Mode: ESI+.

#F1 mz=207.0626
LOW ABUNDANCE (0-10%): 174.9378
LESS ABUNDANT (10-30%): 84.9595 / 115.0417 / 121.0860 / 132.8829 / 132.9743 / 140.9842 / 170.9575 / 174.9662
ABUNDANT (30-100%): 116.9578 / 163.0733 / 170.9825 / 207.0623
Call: Neutral losses: CO2 to 163.0733. RT 438 s.

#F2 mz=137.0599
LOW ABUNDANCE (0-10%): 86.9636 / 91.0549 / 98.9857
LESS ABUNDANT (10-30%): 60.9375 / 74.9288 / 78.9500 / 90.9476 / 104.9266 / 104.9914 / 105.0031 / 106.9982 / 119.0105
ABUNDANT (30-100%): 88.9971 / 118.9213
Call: Likely formula C8H8O2 ([M+H]+, ion C8H9O2+). Much of the strong signal is not assigned to this ion. RT 475 s.

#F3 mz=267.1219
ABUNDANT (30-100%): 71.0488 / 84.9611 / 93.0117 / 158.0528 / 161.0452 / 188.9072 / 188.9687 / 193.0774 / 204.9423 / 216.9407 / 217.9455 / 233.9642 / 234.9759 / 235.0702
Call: Tentative composition C12H20NaO5+. The call may need more than this one scan. Much of the strong signal is not assigned to this ion. RT 524 s.

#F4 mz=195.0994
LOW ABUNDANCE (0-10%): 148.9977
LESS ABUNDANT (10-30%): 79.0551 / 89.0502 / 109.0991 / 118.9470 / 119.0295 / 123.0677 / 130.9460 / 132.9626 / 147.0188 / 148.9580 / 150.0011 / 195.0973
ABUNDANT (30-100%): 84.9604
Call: Neutral losses: C3H2O3 to 109.0991. RT 583 s.

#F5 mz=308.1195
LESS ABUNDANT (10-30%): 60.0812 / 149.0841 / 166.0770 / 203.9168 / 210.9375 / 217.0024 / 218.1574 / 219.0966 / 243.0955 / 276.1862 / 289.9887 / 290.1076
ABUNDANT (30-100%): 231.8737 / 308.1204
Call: Neutral losses: H2O to 290.1076. RT 527 s.

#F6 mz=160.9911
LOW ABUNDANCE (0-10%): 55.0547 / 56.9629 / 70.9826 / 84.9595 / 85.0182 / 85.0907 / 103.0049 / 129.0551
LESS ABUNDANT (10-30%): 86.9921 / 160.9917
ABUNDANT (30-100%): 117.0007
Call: Neutral losses: CO2 to 117.0007. RT 573 s.

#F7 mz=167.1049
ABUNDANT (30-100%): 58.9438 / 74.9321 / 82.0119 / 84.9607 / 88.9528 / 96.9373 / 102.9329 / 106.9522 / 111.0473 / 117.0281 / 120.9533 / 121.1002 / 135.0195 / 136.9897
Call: Neutral losses: CH2O2 to 121.1002. RT 532 s.

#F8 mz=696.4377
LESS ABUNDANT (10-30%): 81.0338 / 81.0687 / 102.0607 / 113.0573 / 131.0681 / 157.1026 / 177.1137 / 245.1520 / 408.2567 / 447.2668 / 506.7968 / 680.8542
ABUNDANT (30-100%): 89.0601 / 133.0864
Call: Likely HO-PEG15-OH, OCCOCCOCCOCCOCCOCCOCCOCCOCCOCCOCCOCCOCCOCCOCCO (C30H62O16, [M+NH4]+). RT 593 s.

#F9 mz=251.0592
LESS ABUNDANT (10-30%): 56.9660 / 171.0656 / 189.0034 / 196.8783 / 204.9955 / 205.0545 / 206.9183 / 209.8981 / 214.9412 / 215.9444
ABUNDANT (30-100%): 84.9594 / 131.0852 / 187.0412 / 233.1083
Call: Neutral losses: CH2O2 to 205.0545. RT 556 s.

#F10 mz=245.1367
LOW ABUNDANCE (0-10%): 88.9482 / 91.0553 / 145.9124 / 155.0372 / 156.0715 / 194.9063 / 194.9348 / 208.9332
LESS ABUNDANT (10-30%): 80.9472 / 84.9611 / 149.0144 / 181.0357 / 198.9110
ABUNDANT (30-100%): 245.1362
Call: Tentative composition C10H22NaO5+. This ion alone may not settle the call. RT 452 s.

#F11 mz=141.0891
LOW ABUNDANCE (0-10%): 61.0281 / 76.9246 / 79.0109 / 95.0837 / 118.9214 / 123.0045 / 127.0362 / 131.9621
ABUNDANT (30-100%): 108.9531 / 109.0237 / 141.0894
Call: Neutral losses: CH2O2 to 95.0837. RT 496 s.

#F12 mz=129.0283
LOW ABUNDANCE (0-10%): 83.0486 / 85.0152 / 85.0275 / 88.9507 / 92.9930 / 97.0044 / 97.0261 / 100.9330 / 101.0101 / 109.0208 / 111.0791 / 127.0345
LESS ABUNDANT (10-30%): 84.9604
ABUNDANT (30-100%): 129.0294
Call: Likely inorganic or metal-containing ion. Estimated probability 0.80. RT 459 s.

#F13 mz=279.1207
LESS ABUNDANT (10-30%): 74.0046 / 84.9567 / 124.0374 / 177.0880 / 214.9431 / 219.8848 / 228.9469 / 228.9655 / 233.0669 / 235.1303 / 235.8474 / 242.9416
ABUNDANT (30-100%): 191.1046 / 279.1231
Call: Neutral losses: CO2 to 235.1303. RT 487 s.

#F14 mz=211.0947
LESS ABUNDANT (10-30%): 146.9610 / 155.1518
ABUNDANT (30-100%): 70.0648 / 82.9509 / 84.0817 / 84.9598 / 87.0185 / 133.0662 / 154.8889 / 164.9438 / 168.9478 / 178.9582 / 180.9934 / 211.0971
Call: No annotation. RT 490 s.

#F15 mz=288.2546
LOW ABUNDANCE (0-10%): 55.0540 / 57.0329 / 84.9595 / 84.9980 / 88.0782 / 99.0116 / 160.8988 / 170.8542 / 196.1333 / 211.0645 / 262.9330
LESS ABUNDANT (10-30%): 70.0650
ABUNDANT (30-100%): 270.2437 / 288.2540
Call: Likely formula C16H33NO3 ([M+H]+, ion C16H34NO3+). Estimated probability 0.78. RT 589 s.
Peaks: 288.2540: C16H34NO3+ (precursor) | 270.2437: C16H32NO2+ loss of H2O | 70.0650: C4H8N+ | 57.0329: C3H5O+ | 55.0540: C4H7+

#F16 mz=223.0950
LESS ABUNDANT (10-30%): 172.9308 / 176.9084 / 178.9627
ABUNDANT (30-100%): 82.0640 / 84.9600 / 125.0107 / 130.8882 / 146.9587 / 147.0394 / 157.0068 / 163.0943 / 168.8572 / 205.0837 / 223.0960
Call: Neutral losses: H2O to 205.0837. RT 437 s.

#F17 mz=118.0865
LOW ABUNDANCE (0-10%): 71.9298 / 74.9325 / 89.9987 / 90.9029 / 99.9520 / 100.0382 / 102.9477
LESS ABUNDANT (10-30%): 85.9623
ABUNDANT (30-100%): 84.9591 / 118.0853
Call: Likely inorganic or metal-containing ion. Estimated probability 0.80. RT 588 s.

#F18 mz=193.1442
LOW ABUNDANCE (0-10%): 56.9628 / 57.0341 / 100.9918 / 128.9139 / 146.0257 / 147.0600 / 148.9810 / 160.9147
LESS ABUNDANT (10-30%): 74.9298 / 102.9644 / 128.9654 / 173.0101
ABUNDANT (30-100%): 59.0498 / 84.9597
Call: Likely formula C9H20O4 ([M+H]+, ion C9H21O4+). Much of the strong signal is not assigned to this ion. RT 461 s.

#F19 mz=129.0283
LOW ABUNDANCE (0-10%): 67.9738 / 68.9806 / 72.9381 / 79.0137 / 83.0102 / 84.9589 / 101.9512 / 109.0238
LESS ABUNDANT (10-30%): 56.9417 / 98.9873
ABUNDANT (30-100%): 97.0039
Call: Likely inorganic or metal-containing ion. A better scan would help confirm this. Estimated probability 0.76. RT 553 s.

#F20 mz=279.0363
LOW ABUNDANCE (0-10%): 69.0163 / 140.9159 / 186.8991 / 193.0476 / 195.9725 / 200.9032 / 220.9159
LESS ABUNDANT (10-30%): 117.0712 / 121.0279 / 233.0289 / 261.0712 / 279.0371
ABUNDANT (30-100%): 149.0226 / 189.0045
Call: Tentative composition C10H15O5S2+. Estimated probability 0.57. RT 521 s.
Peaks: 279.0371: C10H15O5S2+ (precursor) | 233.0289: C9H13O3S2+ loss of CH2O2 | 189.0045: C7H9O2S2+ loss of C3H6O3 | 149.0226: C8H5O3+ loss of C2H10O2S2 | 121.0279: C7H5O2+ loss of C3H10O3S2 | 117.0712: C9H9+ loss of CH6O5S2

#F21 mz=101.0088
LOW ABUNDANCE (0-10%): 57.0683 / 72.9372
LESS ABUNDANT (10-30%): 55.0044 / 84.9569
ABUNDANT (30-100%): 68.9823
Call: Likely inorganic or metal-containing ion. Estimated probability 0.80. RT 498 s.

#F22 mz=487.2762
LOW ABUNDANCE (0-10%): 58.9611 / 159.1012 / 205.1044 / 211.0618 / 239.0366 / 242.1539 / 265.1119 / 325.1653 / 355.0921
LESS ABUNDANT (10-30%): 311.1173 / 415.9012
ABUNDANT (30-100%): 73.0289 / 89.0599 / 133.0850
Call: Tentative composition C21H43O12+. This ion alone may not settle the call. Estimated probability 0.89. RT 545 s.
Peaks: 211.0618: C10H11O5+ | 133.0850: C6H13O3+ | 89.0599: C4H9O2+ | 73.0289: C3H5O2+

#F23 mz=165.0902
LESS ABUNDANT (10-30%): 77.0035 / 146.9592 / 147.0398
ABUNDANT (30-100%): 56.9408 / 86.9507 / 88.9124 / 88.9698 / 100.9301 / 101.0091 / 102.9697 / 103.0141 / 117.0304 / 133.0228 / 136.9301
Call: Tentative composition C10H13O2+. The call may need more than this one scan. Much of the strong signal is not assigned to this ion. RT 451 s.

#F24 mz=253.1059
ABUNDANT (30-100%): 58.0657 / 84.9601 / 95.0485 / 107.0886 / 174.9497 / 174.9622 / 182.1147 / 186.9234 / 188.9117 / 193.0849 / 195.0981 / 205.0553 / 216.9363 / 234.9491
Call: Neutral losses: C2H4O2 to 193.0849. RT 538 s.

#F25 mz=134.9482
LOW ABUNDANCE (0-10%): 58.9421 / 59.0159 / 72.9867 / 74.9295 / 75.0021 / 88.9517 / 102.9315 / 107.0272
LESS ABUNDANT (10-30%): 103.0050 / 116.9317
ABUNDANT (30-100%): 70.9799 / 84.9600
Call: Likely inorganic or metal-containing ion. Estimated probability 0.80. RT 443 s.

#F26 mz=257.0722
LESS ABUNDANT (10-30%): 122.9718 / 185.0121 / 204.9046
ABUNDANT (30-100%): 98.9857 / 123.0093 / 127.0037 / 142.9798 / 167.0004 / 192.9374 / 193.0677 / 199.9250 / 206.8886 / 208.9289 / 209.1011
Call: No annotation. RT 522 s.

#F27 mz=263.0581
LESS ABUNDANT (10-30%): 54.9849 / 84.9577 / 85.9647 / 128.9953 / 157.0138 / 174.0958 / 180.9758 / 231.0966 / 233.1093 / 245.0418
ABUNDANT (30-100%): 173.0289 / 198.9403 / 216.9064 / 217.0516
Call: Neutral losses: CH2O2 to 217.0516. RT 596 s.

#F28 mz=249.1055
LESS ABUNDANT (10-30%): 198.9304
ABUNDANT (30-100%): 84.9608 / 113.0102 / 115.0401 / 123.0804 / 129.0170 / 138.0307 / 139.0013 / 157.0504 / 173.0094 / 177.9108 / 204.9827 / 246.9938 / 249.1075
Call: Unknown. RT 522 s.

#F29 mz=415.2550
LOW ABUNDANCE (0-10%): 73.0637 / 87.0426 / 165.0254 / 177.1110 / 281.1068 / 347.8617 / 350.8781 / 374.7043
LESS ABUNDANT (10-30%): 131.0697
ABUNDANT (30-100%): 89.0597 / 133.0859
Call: Likely Nonaethylene glycol, OCCOCCOCCOCCOCCOCCOCCOCCOCCO (C18H38O10, [M+H]+). A better scan would help confirm this. Estimated probability 0.90. RT 478 s.
Candidates for C18H38O10 [M+H]+, with the chance of each: Nonaethylene glycol, OCCOCCOCCOCCOCCOCCOCCOCCOCCO, p=0.90 | something else, p=0.10
Peaks: 133.0859: C6H13O3+ (*CCOCCOCCO) | 131.0697: C6H11O3+ | 89.0597: C4H9O2+ (*CCOCCO)

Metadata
Source: Mus musculus
Instrument: 6545 Q-TOF LC/MS
Material: bronchoalveolar lavage fluid
Latitude and longitude as deposited: 40.00 N, 83.02 W
Extract: chloroform-methanol-water (1:3:1)
Health: ARDS
Treatment: ARDS, sham treatment
Title: Untargeted metabolomics of mice BALF (treatment of ARDS with EVs) (POS mode 1E4 1E3)
Keywords: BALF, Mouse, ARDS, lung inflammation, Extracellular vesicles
